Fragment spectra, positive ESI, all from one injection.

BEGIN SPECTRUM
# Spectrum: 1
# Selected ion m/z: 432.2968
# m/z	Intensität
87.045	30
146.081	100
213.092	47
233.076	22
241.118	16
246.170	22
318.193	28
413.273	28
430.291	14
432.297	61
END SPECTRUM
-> Fragments with one fitting formula: 87.045 C4H7O2+. Formula: undetermined. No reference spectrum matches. Observed at 190 s.

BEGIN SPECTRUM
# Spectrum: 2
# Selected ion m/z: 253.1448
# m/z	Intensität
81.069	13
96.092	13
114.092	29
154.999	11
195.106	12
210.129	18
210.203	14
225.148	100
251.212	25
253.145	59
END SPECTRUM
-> Ion formula probably C14H21O4+. This spectrum alone may not be enough to confirm it. Observed at 260 s.

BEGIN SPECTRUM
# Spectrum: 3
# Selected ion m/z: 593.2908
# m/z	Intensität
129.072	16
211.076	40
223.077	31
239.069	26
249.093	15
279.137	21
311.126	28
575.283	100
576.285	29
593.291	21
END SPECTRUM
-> Mass differences fit H2O to 575.283. Formula: undetermined. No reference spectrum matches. Observed at 277 s.

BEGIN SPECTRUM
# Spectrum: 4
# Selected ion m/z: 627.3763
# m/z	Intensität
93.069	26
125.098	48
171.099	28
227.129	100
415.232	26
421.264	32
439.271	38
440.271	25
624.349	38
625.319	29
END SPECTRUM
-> Formula: undetermined. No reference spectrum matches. Observed at 295 s.

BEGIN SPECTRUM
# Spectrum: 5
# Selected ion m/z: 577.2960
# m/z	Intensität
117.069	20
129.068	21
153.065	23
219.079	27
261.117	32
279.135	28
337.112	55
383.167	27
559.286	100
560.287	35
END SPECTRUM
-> Mass differences fit H2O to 559.286. Formula: undetermined. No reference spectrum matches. Observed at 310 s.

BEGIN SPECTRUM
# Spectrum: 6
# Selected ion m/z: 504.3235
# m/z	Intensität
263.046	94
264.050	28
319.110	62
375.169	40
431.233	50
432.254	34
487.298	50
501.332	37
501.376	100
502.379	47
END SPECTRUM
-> Mass differences fit NH3 to 487.298. Formula: undetermined. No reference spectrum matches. Observed at 406 s.

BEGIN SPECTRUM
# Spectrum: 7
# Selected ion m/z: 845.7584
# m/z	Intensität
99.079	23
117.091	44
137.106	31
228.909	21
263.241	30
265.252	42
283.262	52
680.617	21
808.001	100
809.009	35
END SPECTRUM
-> Formula: undetermined. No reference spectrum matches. Observed at 553 s.

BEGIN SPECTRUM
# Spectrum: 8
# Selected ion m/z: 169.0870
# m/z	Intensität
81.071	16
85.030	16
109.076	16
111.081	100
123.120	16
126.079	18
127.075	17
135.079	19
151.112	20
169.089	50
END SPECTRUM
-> Ion formula probably C9H13O3+. Observed at 597 s.

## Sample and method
Organism or sample type: Homo sapiens
Instrument: maXis
Study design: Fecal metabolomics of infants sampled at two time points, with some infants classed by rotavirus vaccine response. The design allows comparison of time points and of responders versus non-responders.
Sample metadata: recent antibiotic use: <1 month; extract: ethanol extraction; material: stool
Dataset: CMI - UVA Fecal Metabolomics 10.11.2018
